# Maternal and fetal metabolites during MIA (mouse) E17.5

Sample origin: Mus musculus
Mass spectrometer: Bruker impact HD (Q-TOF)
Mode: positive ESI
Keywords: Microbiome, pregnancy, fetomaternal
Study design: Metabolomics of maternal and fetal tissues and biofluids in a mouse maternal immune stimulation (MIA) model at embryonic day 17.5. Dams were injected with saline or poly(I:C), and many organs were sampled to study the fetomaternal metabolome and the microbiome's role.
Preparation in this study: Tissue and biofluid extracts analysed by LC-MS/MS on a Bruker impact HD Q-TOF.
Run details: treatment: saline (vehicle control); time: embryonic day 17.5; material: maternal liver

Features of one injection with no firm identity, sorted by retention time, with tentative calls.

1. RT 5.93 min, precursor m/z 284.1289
top (> 70 %): 256.1332 [C16H18NO2+ loss of CO]. high (30–70 %): 182.0972 [C13H12N+],210.0924 [C14H12NO+ loss of C3H6O2]. mid (10–30 %): 165.0716,180.0835,211.0943,284.1257 [C17H18NO3+ (precursor)]. low (≤ 10 %): 87.0809 [C5H11O+],115.0514,134.9978,140.0619,141.0673,164.0644,165.0969,167.0200,167.0732,180.0466,191.0321,193.0977,200.0914,218.0373,222.1129,238.0877 [C15H12NO2+ loss of C2H6O],239.0857,256.0904,264.1591,265.1802,267.1876.
-> C17H18NO3+; most likely C17H17NO3 as [M+H]+. No structure assigned.

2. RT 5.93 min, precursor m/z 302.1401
top (> 70 %): 182.0960 [C13H12N+]. high (30–70 %): 210.0918 [C14H12NO+ loss of C3H8O3],256.1333 [C16H18NO2+ loss of CH2O2]. mid (10–30 %): 165.0703 [C13H9+],257.1338,274.1637. low (≤ 10 %): 117.0711 [C9H9+],167.0707 [C9H11O3+],180.0558,180.0800,181.0897,214.1088 [C10H16NO4+ loss of C7H4],238.0876 [C15H12NO2+ loss of C2H8O2],244.1361,279.1450.
-> Best ion formula, uncertain: C17H20NO4+.

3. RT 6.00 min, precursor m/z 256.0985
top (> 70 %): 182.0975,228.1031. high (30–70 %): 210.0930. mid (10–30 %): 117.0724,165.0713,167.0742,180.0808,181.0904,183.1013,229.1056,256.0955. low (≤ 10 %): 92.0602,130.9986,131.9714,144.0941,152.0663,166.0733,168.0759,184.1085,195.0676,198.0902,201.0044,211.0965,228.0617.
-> Precursor loses CO to 228.1031, CH2O2 to 210.0930, C2H2O3 to 182.0975. Candidate ion formulas, none certain: C10H19NNaO3S+, score 0.08. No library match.

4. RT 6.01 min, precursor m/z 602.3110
top (> 70 %): 602.3118 [C28H48N3O9S+ (precursor)]. mid (10–30 %): 76.0209 [C2H6NS+],179.0487,189.1106,233.0602,308.0913,473.2678 [C23H41N2O6S+]. low (≤ 10 %): 143.1019,148.0079,162.0209,180.0494,184.0719 [C7H10N3O3+],194.1181 [C11H16NO2+],215.0479,235.1230 [C16H15N2+],245.0614,277.2169 [C18H29O2+],287.1372 [C13H21NO6+•],291.0652,295.2296 [C21H29N+•],425.2744,465.3041,474.2882,475.2747,558.6595,559.2728,586.2949 [C28H46N2O9S+•],600.3142.
-> Best ion formula, uncertain: C28H48N3O9S+. This spectrum alone may not be enough to confirm it.

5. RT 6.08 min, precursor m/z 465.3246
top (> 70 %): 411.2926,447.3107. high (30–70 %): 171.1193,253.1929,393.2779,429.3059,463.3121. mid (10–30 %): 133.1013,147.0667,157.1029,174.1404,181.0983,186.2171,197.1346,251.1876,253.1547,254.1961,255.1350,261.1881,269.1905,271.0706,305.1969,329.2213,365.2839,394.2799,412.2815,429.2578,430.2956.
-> Best ion formula, uncertain: C27H45O6+.

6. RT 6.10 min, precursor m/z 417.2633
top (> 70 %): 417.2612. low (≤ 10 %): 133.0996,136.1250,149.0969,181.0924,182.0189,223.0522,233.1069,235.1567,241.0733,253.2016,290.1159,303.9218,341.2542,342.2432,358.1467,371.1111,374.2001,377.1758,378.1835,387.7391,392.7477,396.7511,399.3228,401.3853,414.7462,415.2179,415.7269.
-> Best ion formula, uncertain: C23H38NaO5+. Another ion of the same compound would help confirm this.

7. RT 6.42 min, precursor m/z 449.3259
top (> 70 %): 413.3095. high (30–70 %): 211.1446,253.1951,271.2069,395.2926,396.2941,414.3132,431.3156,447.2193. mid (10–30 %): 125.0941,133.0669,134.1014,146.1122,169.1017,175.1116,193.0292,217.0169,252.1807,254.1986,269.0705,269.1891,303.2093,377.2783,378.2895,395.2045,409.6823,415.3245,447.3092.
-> Best ion formula, uncertain: C27H45O5+. Some main peaks are unassigned, so the spectrum may be mixed.

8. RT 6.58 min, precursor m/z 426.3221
top (> 70 %): 355.2644 [C24H35O2+ loss of H9NO3],373.2753 [C24H37O3+ loss of 2 H2O + NH3]. mid (10–30 %): 356.2690,374.2757,426.3204 [C24H44NO5+ (precursor)]. low (≤ 10 %): 131.0852 [C10H11+],145.1030,199.1494 [C15H19+],213.1685,255.1822,255.2110,261.1815,334.1462,357.2704,391.2828.
-> Likely cholic acid, CC(CCC(=O)O)C1CCC2C3C(O)CC4CC(O)CCC4(C)C3CC(O)C12C or a close isomer (C24H40O5, [M+NH4]+). Class: Steroids and steroid derivatives. A better scan would help confirm this.
Ranked candidates for C24H40O5 [M+NH4]+: cholic acid, CC(CCC(=O)O)C1CCC2C3C(O)CC4CC(O)CCC4(C)C3CC(O)C12C, p=0.33; Muricholic acid, CC(CCC(=O)O)C1CCC2C3C(O)C(O)C4CC(O)CCC4(C)C3CCC12C, p=0.14; 1,3,12-Trihydroxycholan-24-oic acid, CC(CCC(=O)O)C1CCC2C3CCC4CC(O)CC(O)C4(C)C3CC(O)C12C, p=0.04; avicholic acid, CC(CCC(=O)O)C1C(O)CC2C3C(O)CC4CC(O)CCC4(C)C3CCC21C, p=0.04; 6a,12a-Dihydroxylithocholic acid, CC(CCC(=O)O)C1CCC2C3CC(O)C4CC(O)CCC4(C)C3CC(O)C12C, p=0.03; something else, p=0.42
